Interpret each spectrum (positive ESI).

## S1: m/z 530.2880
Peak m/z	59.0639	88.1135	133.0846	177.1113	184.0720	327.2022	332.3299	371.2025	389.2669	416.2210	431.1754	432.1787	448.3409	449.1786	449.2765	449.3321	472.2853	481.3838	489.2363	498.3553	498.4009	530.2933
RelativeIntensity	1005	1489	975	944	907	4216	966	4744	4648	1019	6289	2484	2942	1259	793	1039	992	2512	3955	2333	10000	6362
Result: Low-mass fragments fit 88.1135 C5H14N+. No confident formula. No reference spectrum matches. RT 80 s.

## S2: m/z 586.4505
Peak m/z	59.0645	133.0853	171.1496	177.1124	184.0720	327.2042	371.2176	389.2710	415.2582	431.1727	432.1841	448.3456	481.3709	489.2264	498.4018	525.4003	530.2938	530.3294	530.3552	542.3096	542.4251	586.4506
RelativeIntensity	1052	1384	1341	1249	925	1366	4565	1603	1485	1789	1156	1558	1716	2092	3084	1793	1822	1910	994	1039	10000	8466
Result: Ion formula probably C29H64NO10+. This spectrum alone may not be enough to confirm it. RT 81 s.

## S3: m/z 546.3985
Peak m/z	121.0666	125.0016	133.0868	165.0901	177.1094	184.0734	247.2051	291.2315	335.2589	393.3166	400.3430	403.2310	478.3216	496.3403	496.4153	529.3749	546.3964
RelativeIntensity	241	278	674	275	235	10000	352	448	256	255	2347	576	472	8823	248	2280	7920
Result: Losses from the precursor: NH3 to 529.3749, C6H10O4 to 400.3430. No confident formula. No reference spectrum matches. RT 83 s.

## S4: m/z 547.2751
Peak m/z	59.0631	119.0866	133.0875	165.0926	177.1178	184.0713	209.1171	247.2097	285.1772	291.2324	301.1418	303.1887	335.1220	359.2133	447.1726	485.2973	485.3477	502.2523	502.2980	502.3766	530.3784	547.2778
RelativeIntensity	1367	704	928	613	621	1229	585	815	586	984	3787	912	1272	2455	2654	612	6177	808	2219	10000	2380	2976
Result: Low-mass fragments fit 165.0926 C10H13O2+, 119.0866 C9H11+. No confident formula. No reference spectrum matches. RT 86 s.

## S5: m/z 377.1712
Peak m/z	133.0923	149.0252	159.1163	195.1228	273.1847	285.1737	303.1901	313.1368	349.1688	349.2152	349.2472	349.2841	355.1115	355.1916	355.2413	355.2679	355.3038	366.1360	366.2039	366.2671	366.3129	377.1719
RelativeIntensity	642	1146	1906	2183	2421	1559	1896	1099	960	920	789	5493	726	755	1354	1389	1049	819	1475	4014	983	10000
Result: Ion formula C22H26NaO4+; adduct and structure open. This ion alone may not settle the call. Some main peaks are unassigned, so the spectrum may be mixed. RT 88 s.

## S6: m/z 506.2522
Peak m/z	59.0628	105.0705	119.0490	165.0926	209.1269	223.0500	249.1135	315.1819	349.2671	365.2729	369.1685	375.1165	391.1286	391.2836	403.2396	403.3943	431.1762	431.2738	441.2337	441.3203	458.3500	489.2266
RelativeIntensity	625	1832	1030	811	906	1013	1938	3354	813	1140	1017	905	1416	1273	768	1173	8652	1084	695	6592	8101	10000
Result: Losses from the precursor: NH3 to 489.2266. Low-mass fragments fit 165.0926 C10H13O2+, 105.0705 C8H9+. No confident formula. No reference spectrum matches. RT 89 s.

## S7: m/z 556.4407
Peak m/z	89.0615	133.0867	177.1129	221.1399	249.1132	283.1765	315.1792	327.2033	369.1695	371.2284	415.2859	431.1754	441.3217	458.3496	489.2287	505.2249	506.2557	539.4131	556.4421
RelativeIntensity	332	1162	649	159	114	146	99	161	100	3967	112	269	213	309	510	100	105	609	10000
annotation	-	C6H13O3+	C8H17O4+	C10H21O5+	-	-	-	C14H31O8+	-	C16H35O9+	-	-	-	C25H48NO6+	-	-	-	C28H59O9+	precursor
Result: [M+NH4]+ of C28H58O9; a weak lead is Octaethylene glycol monododecyl ether, CCCCCCCCCCCCOCCOCCOCCOCCOCCOCCOCCOCCO or something close to it. Class: Organooxygen compounds. RT 89 s.
Chance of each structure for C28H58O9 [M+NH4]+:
  Octaethylene glycol monododecyl ether, CCCCCCCCCCCCOCCOCCOCCOCCOCCOCCOCCOCCO, p=0.70
  something else, p=0.30

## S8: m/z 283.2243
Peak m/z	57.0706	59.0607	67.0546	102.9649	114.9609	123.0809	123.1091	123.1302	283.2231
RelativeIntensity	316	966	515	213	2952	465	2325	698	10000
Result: Low-mass fragments fit 67.0546 C5H7+, 59.0607 C2H7N2+, 57.0706 C4H9+. No confident formula. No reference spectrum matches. RT 95 s.

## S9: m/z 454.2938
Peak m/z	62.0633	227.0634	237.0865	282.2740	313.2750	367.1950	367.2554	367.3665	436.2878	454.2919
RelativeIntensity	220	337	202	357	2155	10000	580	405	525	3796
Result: Ion formula probably C21H45NO7P+. A better scan would help confirm this. Some main peaks are unassigned, so the spectrum may be mixed. RT 97 s.

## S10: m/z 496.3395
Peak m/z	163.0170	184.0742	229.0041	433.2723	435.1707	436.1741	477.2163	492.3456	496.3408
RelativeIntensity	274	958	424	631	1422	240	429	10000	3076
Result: Ion formula C24H51NO7P+; adduct and structure open. Some main peaks are unassigned, so the spectrum may be mixed. RT 103 s.

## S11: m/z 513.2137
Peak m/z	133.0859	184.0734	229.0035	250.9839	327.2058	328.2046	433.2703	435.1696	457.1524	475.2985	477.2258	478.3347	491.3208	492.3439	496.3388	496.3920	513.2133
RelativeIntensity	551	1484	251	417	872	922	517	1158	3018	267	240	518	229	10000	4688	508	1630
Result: Losses from the precursor: C4H8 to 457.1524, C6H6 to 435.1696. No confident formula. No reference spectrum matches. RT 104 s.

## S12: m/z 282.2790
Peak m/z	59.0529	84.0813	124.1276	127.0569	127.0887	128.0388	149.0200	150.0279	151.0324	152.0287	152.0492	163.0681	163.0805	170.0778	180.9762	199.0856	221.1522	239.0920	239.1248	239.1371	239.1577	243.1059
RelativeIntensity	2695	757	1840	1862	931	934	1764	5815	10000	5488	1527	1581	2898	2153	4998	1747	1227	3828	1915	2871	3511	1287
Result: Ion formula probably C18H36NO+. Some main peaks are unassigned, so the spectrum may be mixed. RT 105 s.

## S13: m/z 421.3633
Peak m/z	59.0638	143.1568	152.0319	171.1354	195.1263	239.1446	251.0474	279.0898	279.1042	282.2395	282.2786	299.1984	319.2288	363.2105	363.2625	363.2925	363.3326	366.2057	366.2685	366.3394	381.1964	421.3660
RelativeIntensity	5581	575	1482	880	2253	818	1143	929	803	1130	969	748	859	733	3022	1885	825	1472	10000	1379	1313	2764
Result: Ion formula probably C22H49N2O5+. This ion alone may not settle the call. Some main peaks are unassigned, so the spectrum may be mixed. RT 105 s.

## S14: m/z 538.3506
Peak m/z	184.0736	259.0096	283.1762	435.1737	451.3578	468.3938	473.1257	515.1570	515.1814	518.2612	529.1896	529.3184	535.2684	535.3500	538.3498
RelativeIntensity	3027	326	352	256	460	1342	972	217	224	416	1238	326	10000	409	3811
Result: Ion formula probably C26H53NO8P+. Some main peaks are unassigned, so the spectrum may be mixed. RT 107 s.

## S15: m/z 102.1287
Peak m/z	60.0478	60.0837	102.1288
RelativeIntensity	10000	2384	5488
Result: Ion formula probably C6H16N+. Some main peaks are unassigned, so the spectrum may be mixed. RT 107 s.

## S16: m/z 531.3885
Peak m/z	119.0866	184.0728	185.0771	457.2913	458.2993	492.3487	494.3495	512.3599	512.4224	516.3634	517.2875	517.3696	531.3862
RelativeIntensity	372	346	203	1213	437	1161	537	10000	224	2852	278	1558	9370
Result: Ion formula probably C27H56NaO8+. This ion alone may not settle the call. RT 113 s.

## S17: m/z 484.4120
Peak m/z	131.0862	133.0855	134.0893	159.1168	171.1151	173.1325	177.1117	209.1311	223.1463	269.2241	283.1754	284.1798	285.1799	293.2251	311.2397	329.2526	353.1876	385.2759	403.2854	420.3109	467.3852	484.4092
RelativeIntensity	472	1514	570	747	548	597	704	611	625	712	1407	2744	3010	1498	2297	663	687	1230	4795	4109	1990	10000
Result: Losses from the precursor: NH3 to 467.3852. Low-mass fragments fit 159.1168 C12H15+, 131.0862 C10H11+. No confident formula. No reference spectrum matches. RT 119 s.

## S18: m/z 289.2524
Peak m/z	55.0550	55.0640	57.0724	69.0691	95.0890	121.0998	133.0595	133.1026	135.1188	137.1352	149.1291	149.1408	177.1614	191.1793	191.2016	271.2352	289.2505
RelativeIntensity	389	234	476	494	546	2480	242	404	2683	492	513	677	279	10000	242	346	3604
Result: Candidate ion formulas, none certain: C20H33O+, score 0.42. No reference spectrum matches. RT 128 s.

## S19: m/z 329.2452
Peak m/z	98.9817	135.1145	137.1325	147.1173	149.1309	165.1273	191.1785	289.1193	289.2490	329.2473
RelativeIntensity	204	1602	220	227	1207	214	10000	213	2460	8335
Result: Ion formula probably C20H34NaO2+. RT 128 s.

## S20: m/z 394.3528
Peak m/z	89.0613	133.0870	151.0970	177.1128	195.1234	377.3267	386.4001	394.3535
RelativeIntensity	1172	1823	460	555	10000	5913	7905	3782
annotation	-	-	C6H15O4+	-	C8H19O5+	C21H45O5+	-	precursor
Result: [M+NH4]+ of C21H44O5; a weak lead is 2-[2-[2-(2-tridecoxyethoxy)ethoxy]ethoxy]ethanol, CCCCCCCCCCCCCOCCOCCOCCOCCO or something close to it. Class: Organooxygen compounds. RT 131 s.
Chance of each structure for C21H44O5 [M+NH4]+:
  2-[2-[2-(2-tridecoxyethoxy)ethoxy]ethoxy]ethanol, CCCCCCCCCCCCCOCCOCCOCCOCCO, p=0.41
  something else, p=0.59

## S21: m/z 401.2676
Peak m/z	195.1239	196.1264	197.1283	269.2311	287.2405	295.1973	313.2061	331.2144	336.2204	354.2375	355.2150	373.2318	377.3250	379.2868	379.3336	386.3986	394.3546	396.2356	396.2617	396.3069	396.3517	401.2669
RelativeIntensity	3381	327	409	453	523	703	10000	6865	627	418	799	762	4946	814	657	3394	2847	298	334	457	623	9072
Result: Ion formula probably C23H38NaO4+. This ion alone may not settle the call. Some main peaks are unassigned, so the spectrum may be mixed. RT 131 s.

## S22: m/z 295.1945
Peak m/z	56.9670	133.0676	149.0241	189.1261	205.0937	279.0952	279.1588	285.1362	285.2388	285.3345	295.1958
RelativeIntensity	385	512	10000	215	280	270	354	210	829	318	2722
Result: Candidate ion formulas, none certain: C14H31O4S+, score 0.17. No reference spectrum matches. RT 134 s.

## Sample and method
Source: Mus musculus
Time: 1 year old
Material: retinal tissue
Method: QTOF positive mode
Sex: male
Project: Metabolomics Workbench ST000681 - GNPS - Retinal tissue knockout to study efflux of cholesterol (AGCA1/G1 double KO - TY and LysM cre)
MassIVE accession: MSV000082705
